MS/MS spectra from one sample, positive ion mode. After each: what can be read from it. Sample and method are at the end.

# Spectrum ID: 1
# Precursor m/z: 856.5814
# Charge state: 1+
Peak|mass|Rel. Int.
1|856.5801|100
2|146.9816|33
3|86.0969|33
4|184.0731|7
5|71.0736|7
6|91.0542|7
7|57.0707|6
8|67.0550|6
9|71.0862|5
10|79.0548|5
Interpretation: Fragments with one fitting formula: 91.0542 C7H7+, 86.0969 C5H12N+, 79.0548 C6H7+, 71.0862 C5H11+, 67.0550 C5H7+. RT 921 s.

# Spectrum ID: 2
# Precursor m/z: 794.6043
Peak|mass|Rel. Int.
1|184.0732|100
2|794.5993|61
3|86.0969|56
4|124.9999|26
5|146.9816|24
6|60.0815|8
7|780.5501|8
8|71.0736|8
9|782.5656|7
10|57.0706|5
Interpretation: Fragments with one fitting formula: 86.0969 C5H12N+. RT 922 s.

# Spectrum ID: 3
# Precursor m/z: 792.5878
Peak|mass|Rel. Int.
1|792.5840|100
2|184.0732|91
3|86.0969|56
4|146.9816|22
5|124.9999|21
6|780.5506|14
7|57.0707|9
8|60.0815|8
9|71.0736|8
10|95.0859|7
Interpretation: Fragments with one fitting formula: 95.0859 C7H11+, 86.0969 C5H12N+. RT 922 s.

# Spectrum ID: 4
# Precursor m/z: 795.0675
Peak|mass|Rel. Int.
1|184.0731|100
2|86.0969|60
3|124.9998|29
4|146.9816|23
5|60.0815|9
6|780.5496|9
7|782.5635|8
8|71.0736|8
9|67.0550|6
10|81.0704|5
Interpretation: Fragments with one fitting formula: 86.0969 C5H12N+, 81.0704 C6H9+, 67.0550 C5H7+, 60.0815 C3H10N+. RT 922 s.

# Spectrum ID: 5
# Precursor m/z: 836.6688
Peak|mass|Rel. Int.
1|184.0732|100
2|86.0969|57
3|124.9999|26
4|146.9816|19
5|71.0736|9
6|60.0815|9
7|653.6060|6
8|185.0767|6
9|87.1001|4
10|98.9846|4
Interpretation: Ion formula probably C47H93N2NaO6P+. The selected precursor is its M+1 isotope peak. RT 924 s.

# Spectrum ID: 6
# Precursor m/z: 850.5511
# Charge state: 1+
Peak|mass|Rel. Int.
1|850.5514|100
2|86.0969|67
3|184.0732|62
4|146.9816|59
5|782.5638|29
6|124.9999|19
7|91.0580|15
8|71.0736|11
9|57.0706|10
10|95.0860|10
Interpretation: Fragments with one fitting formula: 95.0860 C7H11+, 86.0969 C5H12N+. RT 925 s.

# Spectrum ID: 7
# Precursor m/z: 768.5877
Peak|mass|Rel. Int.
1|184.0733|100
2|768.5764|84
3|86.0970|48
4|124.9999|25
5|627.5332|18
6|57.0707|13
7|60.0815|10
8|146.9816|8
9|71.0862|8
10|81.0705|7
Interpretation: Ion formula probably C44H83NO7P+. Likely class: Glycerophospholipids. RT 929 s.
Annotated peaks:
  57.0707 C4H9+
  60.0815 C3H10N+
  71.0862 C5H11+
  81.0705 C6H9+
  86.0970 C5H12N+
  124.9999 C2H6O4P+
  184.0733 C5H15NO4P+

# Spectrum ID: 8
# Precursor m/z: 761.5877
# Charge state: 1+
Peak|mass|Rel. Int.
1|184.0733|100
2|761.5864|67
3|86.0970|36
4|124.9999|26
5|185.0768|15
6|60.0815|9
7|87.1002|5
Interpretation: Composition C42H83NO8P+; not identified further. The selected precursor is its M+1 isotope peak. RT 930 s.

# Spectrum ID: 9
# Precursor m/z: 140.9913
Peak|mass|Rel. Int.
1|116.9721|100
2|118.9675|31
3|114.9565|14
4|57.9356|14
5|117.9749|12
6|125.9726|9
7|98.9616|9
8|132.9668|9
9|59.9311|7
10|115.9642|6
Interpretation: Likely inorganic or metal-containing ion. RT 935 s.

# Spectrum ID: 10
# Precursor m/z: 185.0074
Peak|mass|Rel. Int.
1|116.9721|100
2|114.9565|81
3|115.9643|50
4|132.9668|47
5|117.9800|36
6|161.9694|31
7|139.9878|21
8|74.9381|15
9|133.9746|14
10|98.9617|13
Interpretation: Likely inorganic or metal-containing ion. RT 935 s.

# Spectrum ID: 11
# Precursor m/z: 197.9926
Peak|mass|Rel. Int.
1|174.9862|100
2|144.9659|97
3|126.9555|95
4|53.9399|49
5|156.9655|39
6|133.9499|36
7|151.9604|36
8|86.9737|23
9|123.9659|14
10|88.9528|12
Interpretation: Likely inorganic or metal-containing ion. RT 977 s.

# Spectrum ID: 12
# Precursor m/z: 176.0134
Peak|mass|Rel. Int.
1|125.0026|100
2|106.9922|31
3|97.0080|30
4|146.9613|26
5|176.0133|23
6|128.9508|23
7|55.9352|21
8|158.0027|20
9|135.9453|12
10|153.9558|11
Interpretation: Precursor loses H2O to 158.0027. RT 982 s.

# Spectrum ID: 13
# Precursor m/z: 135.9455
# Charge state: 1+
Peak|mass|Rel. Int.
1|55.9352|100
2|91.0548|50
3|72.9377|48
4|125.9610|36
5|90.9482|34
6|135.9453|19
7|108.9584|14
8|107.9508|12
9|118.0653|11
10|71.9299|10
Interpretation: Likely inorganic or metal-containing ion. RT 1024 s.

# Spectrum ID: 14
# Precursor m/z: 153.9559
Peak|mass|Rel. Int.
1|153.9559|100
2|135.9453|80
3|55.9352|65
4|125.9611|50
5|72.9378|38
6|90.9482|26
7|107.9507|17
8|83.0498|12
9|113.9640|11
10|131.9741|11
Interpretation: Likely inorganic or metal-containing ion. RT 1031 s.

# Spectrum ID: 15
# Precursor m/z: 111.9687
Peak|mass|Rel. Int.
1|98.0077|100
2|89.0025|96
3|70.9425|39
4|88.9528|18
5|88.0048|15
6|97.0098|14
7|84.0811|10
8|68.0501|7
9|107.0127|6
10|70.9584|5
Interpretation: Not annotated. RT 1040 s.

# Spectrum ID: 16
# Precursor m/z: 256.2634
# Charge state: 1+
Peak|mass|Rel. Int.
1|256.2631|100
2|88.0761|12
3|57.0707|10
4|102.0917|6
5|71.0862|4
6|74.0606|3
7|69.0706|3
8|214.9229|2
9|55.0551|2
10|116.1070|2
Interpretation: [M+H]+ of C16H33NO; probably Palmitamide, CCCCCCCCCCCCCCCC(N)=O or a near isomer. RT 1068 s.
Structure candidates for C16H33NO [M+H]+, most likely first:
  Palmitamide, CCCCCCCCCCCCCCCC(N)=O 0.42
  none of these 0.58
Annotated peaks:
  55.0551 C4H7+
  57.0707 C4H9+
  69.0706 C5H9+
  71.0862 C5H11+
  74.0606 C3H8NO+
  88.0761 C4H10NO+
  102.0917 C5H12NO+
  116.1070 C6H14NO+
  256.2631 C16H34NO+ (precursor)

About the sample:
Source: Homo sapiens
Study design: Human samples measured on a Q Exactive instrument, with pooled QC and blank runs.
Method: Q Exactive
Title: data grenoble-08-06-2020-blabla
